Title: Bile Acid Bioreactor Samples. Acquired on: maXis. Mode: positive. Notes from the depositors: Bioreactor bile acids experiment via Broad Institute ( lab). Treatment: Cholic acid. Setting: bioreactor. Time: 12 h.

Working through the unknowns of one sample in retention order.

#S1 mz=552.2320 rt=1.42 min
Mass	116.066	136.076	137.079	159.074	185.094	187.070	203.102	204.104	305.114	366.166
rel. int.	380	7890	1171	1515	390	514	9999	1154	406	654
assignment	-	C8H10NO+	-	-	-	-	C8H15N2O4+	-	C15H17N2O5+	-
Assignment: Tentatively CC(NC(=O)C(N)CC(=O)O)C(=O)NC(Cc1ccc(O)cc1)C(=O)N1CCCC1C(=O)NC(CO)C(=O)O or a related isomer (C24H33N5O10, [M+H]+). Class: Polypeptides.
Chance of each structure for C24H33N5O10 [M+H]+: CC(NC(=O)C(N)CC(=O)O)C(=O)NC(Cc1ccc(O)cc1)C(=O)N1CCCC1C(=O)NC(CO)C(=O)O, p=0.54; not listed, p=0.46

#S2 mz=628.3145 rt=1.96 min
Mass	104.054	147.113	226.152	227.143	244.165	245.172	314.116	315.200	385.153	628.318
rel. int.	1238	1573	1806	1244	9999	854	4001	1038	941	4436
assignment	C4H10NS+	C6H15N2O2+	C6H20N5O4+	C16H19O+	C11H22N3O3+	-	-	-	-	C27H46N7O8S+ precursor
Assignment: Likely formula C27H45N7O8S ([M+H]+, ion C27H46N7O8S+).
Chance of each structure for C27H45N7O8S [M+H]+: CSCCC(NC(=O)C(C)NC(=O)C1CCC(=O)N1)C(=O)NC(C)C(=O)N1CCCC1C(=O)NC(CCCCN)C(=O)O (in silico), p=0.19; not listed, p=0.81

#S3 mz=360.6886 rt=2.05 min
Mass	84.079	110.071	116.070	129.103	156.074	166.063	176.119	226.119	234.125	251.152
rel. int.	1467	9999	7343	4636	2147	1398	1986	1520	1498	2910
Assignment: By mass alone: 116.070 C5H10NO2+, 84.079 C5H10N+.

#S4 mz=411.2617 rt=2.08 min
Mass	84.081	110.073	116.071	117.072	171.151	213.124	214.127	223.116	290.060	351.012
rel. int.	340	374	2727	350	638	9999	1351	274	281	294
assignment	-	-	C5H10NO2+	-	C9H19N2O+	C10H17N2O3+ (loss of C10H18N2O2)	-	-	-	-
Assignment: [M+H]+ of C20H34N4O5; probably CC(C)C(N)C(=O)NC(C(=O)N1CCCC1C(=O)N1CCCC1C(=O)O)C(C)C or a near isomer. Class: Polypeptides.
Chance of each structure for C20H34N4O5 [M+H]+: CC(C)C(N)C(=O)NC(C(=O)N1CCCC1C(=O)N1CCCC1C(=O)O)C(C)C, p=0.75; not listed, p=0.25

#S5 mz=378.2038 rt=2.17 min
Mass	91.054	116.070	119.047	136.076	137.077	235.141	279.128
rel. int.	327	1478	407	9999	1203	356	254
assignment	-	C5H10NO2+	C3H7N2O3+	C8H10NO+	-	-	-
Assignment: [M+H]+ of C19H27N3O5; probably Tyr-Val-Pro, CC(C)C(NC(=O)C(N)Cc1ccc(O)cc1)C(=O)N1CCCC1C(=O)O or a near isomer. Class: Carboxylic acids and derivatives.
Chance of each structure for C19H27N3O5 [M+H]+: Tyr-Val-Pro, CC(C)C(NC(=O)C(N)Cc1ccc(O)cc1)C(=O)N1CCCC1C(=O)O, p=0.77; not listed, p=0.23

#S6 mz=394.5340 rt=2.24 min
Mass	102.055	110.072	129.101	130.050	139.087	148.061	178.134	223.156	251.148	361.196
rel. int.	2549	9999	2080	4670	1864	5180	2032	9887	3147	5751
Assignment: By mass alone: 102.055 C4H8NO2+.

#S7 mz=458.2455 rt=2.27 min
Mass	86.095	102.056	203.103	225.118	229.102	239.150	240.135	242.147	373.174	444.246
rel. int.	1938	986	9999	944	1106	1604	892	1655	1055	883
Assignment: By mass alone: 102.056 C4H8NO2+, 86.095 C5H12N+.

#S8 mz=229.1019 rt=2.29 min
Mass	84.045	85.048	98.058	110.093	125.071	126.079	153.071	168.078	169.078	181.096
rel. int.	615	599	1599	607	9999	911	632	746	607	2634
assignment	C4H6NO+ (loss of C6H11NOS)	-	-	-	C6H9N2O+ (loss of C4H8OS)	-	C4H13N2O2S+ (loss of C6H4)	-	C8H13N2S+ (loss of C2H4O2)	C9H13N2O2+ (loss of CH4S)
Assignment: Likely formula C10H16N2O2S ([M+H]+, ion C10H17N2O2S+). This scan alone may not settle the call.
Chance of each structure for C10H16N2O2S [M+H]+: cyclo(methionylpropyl), CSCCC1NC(=O)C2CCCN2C1=O, p=0.47; not listed, p=0.53

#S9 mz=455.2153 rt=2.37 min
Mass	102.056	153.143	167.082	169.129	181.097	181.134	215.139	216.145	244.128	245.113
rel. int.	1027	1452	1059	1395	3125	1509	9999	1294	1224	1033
assignment	C4H8NO2+	-	C8H11N2O2+	-	C9H13N2O2+	C10H17N2O+	C10H19N2O3+	-	C10H18N3O4+	C10H17N2O5+
Assignment: Likely formula C20H30N4O8 ([M+H]+, ion C20H31N4O8+). This scan alone may not settle the call.
Chance of each structure for C20H30N4O8 [M+H]+: CC(C)C(NC(=O)C1CCCN1C(=O)C(CCC(=O)O)NC(=O)C1CCC(=O)N1)C(=O)O (in silico), p=0.13; not listed, p=0.87

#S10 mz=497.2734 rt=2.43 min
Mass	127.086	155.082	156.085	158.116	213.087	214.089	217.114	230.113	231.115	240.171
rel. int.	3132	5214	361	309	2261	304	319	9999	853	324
assignment	C6H11N2O+	C7H11N2O2+	-	-	-	-	-	C9H16N3O4+	-	-
Assignment: Tentatively CCC(C)C(NC(=O)C1CCCN1C(=O)CN)C(=O)N1CCCC1C(=O)NC(CC(N)=O)C(=O)O or a related isomer (C22H36N6O7, [M+H]+). Class: Polypeptides.
Chance of each structure for C22H36N6O7 [M+H]+: CCC(C)C(NC(=O)C1CCCN1C(=O)CN)C(=O)N1CCCC1C(=O)NC(CC(N)=O)C(=O)O, p=0.30; CC(C)CC(NC(=O)C1CCCN1C(=O)CN)C(=O)N1CCCC1C(=O)NC(CC(N)=O)C(=O)O (in silico), p=0.10; not listed, p=0.60

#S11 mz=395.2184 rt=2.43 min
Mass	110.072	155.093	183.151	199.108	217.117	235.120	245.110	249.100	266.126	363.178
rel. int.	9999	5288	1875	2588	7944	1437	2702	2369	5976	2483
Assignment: Unknown.

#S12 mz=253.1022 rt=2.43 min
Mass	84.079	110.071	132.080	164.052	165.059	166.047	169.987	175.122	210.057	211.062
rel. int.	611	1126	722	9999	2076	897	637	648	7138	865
assignment	-	-	C9H10N+ (loss of C3H7NO2S)	C9H10NS+ (loss of C3H7NO2)	-	-	-	C11H15N2+ (loss of CH2O2S)	C10H12NO2S+ (loss of C2H5N)	-
Assignment: Likely formula C12H16N2O2S ([M+H]+, ion C12H17N2O2S+).

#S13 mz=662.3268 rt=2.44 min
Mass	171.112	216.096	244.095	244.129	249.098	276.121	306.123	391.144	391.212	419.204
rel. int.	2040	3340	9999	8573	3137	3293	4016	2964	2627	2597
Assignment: Likely formula C29H43N9O9 ([M+H]+, ion C29H44N9O9+). Class: Polypeptides. This scan alone may not settle the call.
Chance of each structure for C29H43N9O9 [M+H]+: CC(C)CC(NC(=O)CNC(=O)C(Cc1cnc[nH]1)NC(=O)C1CCC(=O)N1)C(=O)N1CCCC1C(=O)NC(CCC(N)=O)C(=O)O (in silico), p=0.09; CCC(C)C(NC(=O)CNC(=O)C(Cc1cnc[nH]1)NC(=O)C1CCC(=O)N1)C(=O)N1CCCC1C(=O)NC(CCC(N)=O)C(=O)O (in silico), p=0.07; not listed, p=0.84

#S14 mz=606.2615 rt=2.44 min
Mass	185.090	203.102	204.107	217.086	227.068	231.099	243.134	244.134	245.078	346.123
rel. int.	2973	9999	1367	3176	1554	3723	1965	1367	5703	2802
assignment	-	C8H15N2O4+	-	C13H13O3+	-	-	C11H19N2O4+	C15H18NO2+	C9H13N2O6+	-
Assignment: Likely formula C24H39N5O13 ([M+H]+, ion C24H40N5O13+). This scan alone may not settle the call.

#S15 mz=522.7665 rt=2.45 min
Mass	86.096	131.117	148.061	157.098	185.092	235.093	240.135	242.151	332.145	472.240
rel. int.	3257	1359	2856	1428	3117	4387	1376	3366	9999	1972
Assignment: By mass alone: 86.096 C5H12N+.

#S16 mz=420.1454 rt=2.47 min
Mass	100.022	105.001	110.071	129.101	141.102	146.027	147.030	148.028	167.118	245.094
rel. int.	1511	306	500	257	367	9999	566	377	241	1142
assignment	C4H6NS+	-	C5H8N3+	-	-	C5H8NO2S+	-	-	-	-
Assignment: Likely formula C16H25N3O8S ([M+H]+, ion C16H26N3O8S+).

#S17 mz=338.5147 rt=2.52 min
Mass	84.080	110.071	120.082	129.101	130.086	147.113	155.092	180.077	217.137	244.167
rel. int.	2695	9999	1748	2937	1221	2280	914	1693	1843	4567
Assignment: By mass alone: 84.080 C5H10N+.

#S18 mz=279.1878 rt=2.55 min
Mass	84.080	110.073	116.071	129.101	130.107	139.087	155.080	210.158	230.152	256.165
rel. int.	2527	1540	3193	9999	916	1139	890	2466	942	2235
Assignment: By mass alone: 116.071 C5H10NO2+, 84.080 C5H10N+.

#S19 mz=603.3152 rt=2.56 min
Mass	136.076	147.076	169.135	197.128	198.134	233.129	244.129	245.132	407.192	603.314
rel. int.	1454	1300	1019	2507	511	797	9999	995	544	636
assignment	C8H10NO+	C5H11N2O3+	C9H17N2O+	C10H17N2O2+	C8H16N5O+	C13H17N2O2+	C10H18N3O4+	-	-	C29H43N6O8+ precursor
Assignment: [M+H]+ of C29H42N6O8; probably CC(C)C(N)C(=O)N1CCCC1C(=O)NC(Cc1ccc(O)cc1)C(=O)N1CCCC1C(=O)NC(CCC(N)=O)C(=O)O or a near isomer. Class: Polypeptides.
Chance of each structure for C29H42N6O8 [M+H]+: CC(C)C(N)C(=O)N1CCCC1C(=O)NC(Cc1ccc(O)cc1)C(=O)N1CCCC1C(=O)NC(CCC(N)=O)C(=O)O, p=0.76; not listed, p=0.24

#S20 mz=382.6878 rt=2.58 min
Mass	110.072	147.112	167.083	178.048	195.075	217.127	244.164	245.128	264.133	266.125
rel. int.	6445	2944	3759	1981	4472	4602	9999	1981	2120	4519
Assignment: No confident match or formula.

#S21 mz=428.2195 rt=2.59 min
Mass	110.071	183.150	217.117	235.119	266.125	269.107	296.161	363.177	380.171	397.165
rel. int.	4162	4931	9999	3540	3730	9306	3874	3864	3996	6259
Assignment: Formula candidates: C23H30N3O5+ 0.18.

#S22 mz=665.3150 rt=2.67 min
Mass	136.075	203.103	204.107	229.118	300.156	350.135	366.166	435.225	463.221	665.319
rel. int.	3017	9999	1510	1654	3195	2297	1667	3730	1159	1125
assignment	C8H10NO+	-	-	-	-	-	-	-	-	C30H45N6O11+ precursor
Assignment: Likely formula C30H44N6O11 ([M+H]+, ion C30H45N6O11+).

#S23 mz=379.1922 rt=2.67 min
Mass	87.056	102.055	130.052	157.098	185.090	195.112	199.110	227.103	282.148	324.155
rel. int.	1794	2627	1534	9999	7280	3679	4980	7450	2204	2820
assignment	C3H7N2O+	C4H8NO2+	C5H8NO3+	-	-	-	-	-	-	-
Assignment: Likely formula C16H28N4O5 ([M+Na]+, ion C16H28N4NaO5+). This ion alone may not settle the call.

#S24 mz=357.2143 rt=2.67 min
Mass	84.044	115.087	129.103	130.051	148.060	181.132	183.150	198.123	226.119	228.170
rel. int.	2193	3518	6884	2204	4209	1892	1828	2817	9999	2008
assignment	C4H6NO+	C5H11N2O+	C6H13N2O+	C5H8NO3+	C5H10NO4+	C10H17N2O+ (loss of C6H12N2O4)	C10H19N2O+ (loss of C6H10N2O4)	C9H16N3O2+ (loss of C7H13NO3)	C10H16N3O3+ (loss of C6H13NO2)	C11H22N3O2+ (loss of C5H7NO3)
Assignment: Likely formula C16H28N4O5 ([M+H]+, ion C16H29N4O5+).
Chance of each structure for C16H28N4O5 [M+H]+: Pro-Gln-Ile, CCC(C)C(NC(=O)C(CCC(N)=O)NC(=O)C1CCCN1)C(=O)O, p=0.16; not listed, p=0.84

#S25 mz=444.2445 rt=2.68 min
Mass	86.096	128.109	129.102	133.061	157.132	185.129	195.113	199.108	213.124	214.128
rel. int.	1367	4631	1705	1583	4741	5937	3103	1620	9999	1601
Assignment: By mass alone: 128.109 C7H14NO+, 86.096 C5H12N+.

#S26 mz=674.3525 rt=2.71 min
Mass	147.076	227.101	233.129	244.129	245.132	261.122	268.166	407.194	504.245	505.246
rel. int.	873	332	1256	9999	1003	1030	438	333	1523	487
assignment	C5H11N2O3+	-	C13H17N2O2+	-	-	-	C13H22N3O3+	-	-	-
Assignment: Tentatively CC(N)C(=O)NC(C(=O)N1CCCC1C(=O)NC(Cc1ccc(O)cc1)C(=O)N1CCCC1C(=O)NC(CCC(N)=O)C(=O)O)C(C)C or a related isomer (C32H47N7O9, [M+H]+).
Chance of each structure for C32H47N7O9 [M+H]+: CC(N)C(=O)NC(C(=O)N1CCCC1C(=O)NC(Cc1ccc(O)cc1)C(=O)N1CCCC1C(=O)NC(CCC(N)=O)C(=O)O)C(C)C, p=0.51; not listed, p=0.49

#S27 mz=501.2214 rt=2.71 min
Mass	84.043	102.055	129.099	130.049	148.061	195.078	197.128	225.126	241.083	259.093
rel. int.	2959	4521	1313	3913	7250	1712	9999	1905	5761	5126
assignment	C4H6NO+	C4H8NO2+	-	C5H8NO3+	C5H10NO4+	C9H11N2O3+	C10H17N2O2+	-	-	C10H15N2O6+
Assignment: Likely formula C21H32N4O10 ([M+H]+, ion C21H33N4O10+). Class: Polypeptides.
Chance of each structure for C21H32N4O10 [M+H]+: CC(C)CC(NC(=O)C1CCC(=O)N1)C(=O)NC(CCC(=O)O)C(=O)NC(CCC(=O)O)C(=O)O (in silico), p=0.08; CCC(C)C(NC(=O)C1CCC(=O)N1)C(=O)NC(CCC(=O)O)C(=O)NC(CCC(=O)O)C(=O)O (in silico), p=0.07; not listed, p=0.85

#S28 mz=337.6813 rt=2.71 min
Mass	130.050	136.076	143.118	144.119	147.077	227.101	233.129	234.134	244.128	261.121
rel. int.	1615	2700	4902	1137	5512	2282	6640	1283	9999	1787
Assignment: No confident match or formula.

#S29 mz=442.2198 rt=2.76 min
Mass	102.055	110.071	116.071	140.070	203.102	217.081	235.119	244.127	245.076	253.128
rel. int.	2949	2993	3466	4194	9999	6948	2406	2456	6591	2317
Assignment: By mass alone: 116.071 C5H10NO2+, 102.055 C4H8NO2+. Formula candidates: C20H32N3O8+ 0.09.

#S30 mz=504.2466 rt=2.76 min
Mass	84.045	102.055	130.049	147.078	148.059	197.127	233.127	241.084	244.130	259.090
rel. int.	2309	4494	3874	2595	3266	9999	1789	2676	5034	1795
assignment	C4H6NO+	C4H8NO2+	-	-	-	C10H17N2O2+	-	-	C10H18N3O4+	C10H15N2O6+
Assignment: Tentative composition C24H34N5O7+. This spectrum alone may not be enough to confirm it.
Chance of each structure for C24H33N5O7 [M+H]+: NC(=O)CCC(NC(=O)C1CCCN1C(=O)C(Cc1ccc(O)cc1)NC(=O)C1CCCN1)C(=O)O (in silico), p=0.10; not listed, p=0.90

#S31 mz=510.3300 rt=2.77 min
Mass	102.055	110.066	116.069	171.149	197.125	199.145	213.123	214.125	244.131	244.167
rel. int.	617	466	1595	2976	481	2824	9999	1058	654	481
assignment	C4H8NO2+	-	-	C9H19N2O+	C5H17N4O4+	C10H19N2O2+	C10H17N2O3+	-	-	-
Assignment: [M+H]+ of C25H43N5O6; probably CC(C)C(N)C(=O)NC(C(=O)NC(C(=O)N1CCCC1C(=O)N1CCCC1C(=O)O)C(C)C)C(C)C or a near isomer. Class: Polypeptides.
Chance of each structure for C25H43N5O6 [M+H]+: CC(C)C(N)C(=O)NC(C(=O)NC(C(=O)N1CCCC1C(=O)N1CCCC1C(=O)O)C(C)C)C(C)C, p=0.73; not listed, p=0.27

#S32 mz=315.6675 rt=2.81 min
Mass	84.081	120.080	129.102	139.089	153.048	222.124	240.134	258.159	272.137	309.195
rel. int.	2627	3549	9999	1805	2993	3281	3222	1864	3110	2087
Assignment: By mass alone: 84.081 C5H10N+.

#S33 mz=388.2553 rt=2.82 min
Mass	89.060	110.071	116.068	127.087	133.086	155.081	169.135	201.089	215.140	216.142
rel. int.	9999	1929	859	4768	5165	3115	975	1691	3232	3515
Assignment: By mass alone: 89.060 C4H9O2+. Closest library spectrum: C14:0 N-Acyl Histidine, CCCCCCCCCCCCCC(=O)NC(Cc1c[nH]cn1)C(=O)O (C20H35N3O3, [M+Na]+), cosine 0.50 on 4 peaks; too weak to name it.

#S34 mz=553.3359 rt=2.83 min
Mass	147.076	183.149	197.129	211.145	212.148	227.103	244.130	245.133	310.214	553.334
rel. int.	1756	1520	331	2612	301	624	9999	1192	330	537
assignment	C5H11N2O3+	C10H19N2O+	-	C11H19N2O2+	-	-	C10H18N3O4+	-	-	C26H45N6O7+ precursor
Assignment: Tentatively CC(C)CC(N)C(=O)N1CCCC1C(=O)NC(C(=O)N1CCCC1C(=O)NC(CCC(N)=O)C(=O)O)C(C)C or a related isomer (C26H44N6O7, [M+H]+).
Chance of each structure for C26H44N6O7 [M+H]+: CC(C)CC(N)C(=O)N1CCCC1C(=O)NC(C(=O)N1CCCC1C(=O)NC(CCC(N)=O)C(=O)O)C(C)C, p=0.54; CCC(C)C(N)C(=O)N1CCCC1C(=O)NC(C(=O)N1CCCC1C(=O)NC(CCC(N)=O)C(=O)O)C(C)C (in silico), p=0.07; not listed, p=0.39
